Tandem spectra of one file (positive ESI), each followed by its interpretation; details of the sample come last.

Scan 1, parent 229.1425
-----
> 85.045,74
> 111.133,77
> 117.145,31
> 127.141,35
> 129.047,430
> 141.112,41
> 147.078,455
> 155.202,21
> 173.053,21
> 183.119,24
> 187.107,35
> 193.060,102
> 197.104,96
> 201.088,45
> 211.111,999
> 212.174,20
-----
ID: Tentative composition C12H21O4+. This scan alone may not settle the call. Some main peaks are unassigned, so the spectrum may be mixed. Eluted at 622 s.

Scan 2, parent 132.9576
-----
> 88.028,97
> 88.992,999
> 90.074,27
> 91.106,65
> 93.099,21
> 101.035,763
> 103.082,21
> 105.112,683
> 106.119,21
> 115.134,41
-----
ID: Reads as inorganic or metal-containing ion. This scan alone may not settle the call. (p = 0.75). Eluted at 622 s.

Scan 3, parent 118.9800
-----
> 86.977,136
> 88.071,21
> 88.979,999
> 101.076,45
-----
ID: Reads as inorganic or metal-containing ion. This scan alone may not settle the call. (p = 0.78). Eluted at 625 s.

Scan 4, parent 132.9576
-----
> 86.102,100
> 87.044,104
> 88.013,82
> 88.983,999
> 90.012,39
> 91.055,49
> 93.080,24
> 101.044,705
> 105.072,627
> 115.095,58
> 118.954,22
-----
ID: Reads as inorganic or metal-containing ion. This scan alone may not settle the call. (p = 0.74). Eluted at 623 s.

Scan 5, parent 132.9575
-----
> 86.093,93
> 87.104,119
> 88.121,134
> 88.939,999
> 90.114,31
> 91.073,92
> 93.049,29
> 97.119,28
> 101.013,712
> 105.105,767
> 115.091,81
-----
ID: Reads as inorganic or metal-containing ion. This scan alone may not settle the call. (p = 0.63). Eluted at 624 s.

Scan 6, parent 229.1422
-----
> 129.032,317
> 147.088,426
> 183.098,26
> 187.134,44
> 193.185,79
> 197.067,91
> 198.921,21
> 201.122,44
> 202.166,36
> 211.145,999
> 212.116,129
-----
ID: Tentative composition C12H21O4+. This scan alone may not settle the call. Some main peaks are unassigned, so the spectrum may be mixed. Eluted at 627 s.

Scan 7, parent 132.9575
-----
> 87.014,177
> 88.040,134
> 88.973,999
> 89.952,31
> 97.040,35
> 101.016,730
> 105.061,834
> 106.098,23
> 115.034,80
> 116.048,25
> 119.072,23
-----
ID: Reads as inorganic or metal-containing ion. This scan alone may not settle the call. (p = 0.77). Eluted at 625 s.

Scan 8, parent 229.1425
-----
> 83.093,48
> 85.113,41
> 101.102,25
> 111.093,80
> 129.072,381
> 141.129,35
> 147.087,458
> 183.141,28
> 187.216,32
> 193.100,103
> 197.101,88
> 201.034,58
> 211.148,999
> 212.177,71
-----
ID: Tentative composition C12H21O4+. This scan alone may not settle the call. Some main peaks are unassigned, so the spectrum may be mixed. Eluted at 625 s.

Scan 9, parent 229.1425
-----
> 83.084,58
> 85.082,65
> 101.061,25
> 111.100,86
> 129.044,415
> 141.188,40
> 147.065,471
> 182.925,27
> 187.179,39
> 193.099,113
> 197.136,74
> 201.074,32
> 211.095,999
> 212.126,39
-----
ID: The ion is C12H21O4+. This scan alone may not settle the call. Some main peaks are unassigned, so the spectrum may be mixed. Eluted at 623 s.

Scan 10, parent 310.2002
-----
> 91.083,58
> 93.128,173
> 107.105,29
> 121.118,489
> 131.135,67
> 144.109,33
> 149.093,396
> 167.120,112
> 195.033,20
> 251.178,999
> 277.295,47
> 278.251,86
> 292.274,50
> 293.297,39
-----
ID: Tentative composition C15H29NNaO4+. This ion alone may not settle the call. Some main peaks are unassigned, so the spectrum may be mixed. Eluted at 623 s.

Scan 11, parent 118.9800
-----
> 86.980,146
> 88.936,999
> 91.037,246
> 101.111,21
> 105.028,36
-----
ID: Reads as inorganic or metal-containing ion. (p = 0.65). Eluted at 628 s.

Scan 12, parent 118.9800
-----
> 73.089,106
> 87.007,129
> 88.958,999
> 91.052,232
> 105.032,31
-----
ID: Reads as inorganic or metal-containing ion. This scan alone may not settle the call. (p = 0.78). Eluted at 624 s.

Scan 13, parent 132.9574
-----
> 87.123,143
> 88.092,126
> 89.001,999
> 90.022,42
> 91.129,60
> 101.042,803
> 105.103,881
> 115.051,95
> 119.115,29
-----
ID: Reads as inorganic or metal-containing ion. This scan alone may not settle the call. (p = 0.66). Eluted at 627 s.

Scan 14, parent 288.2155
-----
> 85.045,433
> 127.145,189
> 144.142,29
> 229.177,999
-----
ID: The ion is C15H30NO4+. This scan alone may not settle the call. Some main peaks are unassigned, so the spectrum may be mixed. Eluted at 622 s.

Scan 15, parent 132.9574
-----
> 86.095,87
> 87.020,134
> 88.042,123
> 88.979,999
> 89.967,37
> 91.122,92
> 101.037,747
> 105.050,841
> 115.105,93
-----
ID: Reads as inorganic or metal-containing ion. This scan alone may not settle the call. (p = 0.77). Eluted at 626 s.

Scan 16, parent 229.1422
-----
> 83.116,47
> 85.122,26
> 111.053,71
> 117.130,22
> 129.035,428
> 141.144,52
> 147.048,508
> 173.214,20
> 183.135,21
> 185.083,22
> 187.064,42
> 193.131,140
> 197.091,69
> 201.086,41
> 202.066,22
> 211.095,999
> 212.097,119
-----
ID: Tentative composition C12H21O4+. This scan alone may not settle the call. Some main peaks are unassigned, so the spectrum may be mixed. Eluted at 626 s.

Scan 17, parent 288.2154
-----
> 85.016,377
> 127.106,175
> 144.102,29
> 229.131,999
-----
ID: Tentative composition C15H30NO4+. This scan alone may not settle the call. Eluted at 624 s.

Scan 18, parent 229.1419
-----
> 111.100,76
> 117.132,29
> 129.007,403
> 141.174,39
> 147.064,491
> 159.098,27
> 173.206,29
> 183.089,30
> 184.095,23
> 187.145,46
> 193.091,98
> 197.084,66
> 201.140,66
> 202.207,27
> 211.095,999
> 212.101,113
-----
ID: Tentative composition C12H21O4+. This scan alone may not settle the call. Some main peaks are unassigned, so the spectrum may be mixed. Eluted at 628 s.

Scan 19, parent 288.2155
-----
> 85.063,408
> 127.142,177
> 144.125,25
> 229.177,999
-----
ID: The ion is C15H30NO4+. This scan alone may not settle the call. Some main peaks are unassigned, so the spectrum may be mixed. Eluted at 621 s.

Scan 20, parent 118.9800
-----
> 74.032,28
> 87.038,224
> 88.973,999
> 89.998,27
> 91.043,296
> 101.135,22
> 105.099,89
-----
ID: Reads as inorganic or metal-containing ion. This scan alone may not settle the call. (p = 0.78). Eluted at 627 s.

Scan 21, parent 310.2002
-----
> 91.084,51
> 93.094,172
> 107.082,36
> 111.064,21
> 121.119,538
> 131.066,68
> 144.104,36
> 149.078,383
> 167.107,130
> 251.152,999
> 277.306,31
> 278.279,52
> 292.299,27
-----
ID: Tentative composition C15H29NNaO4+. This ion alone may not settle the call. Some main peaks are unassigned, so the spectrum may be mixed. Eluted at 622 s.

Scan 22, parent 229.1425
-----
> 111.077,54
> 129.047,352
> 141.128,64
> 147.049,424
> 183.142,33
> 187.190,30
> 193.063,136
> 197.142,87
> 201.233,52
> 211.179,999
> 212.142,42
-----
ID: Tentative composition C12H21O4+. This scan alone may not settle the call. Some main peaks are unassigned, so the spectrum may be mixed. Eluted at 624 s.

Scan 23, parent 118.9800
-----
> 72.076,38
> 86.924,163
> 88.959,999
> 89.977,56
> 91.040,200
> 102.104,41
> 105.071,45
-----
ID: Reads as inorganic or metal-containing ion. This scan alone may not settle the call. (p = 0.78). Eluted at 626 s.

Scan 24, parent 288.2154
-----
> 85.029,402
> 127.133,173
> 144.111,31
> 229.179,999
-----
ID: Tentative composition C15H30NO4+. (p = 0.89). Eluted at 625 s.
Annotated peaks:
  229.179 C13H25O3+
  85.029 C4H5O2+

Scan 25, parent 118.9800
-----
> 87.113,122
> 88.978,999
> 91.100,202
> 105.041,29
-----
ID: Reads as inorganic or metal-containing ion. This scan alone may not settle the call. (p = 0.78). Eluted at 622 s.

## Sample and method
MS platform: LTQ Orbitrap Velos (Thermo Scientific)
Study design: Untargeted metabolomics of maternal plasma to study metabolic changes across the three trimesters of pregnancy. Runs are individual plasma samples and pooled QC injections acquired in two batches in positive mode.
Run type: pooled QC
Data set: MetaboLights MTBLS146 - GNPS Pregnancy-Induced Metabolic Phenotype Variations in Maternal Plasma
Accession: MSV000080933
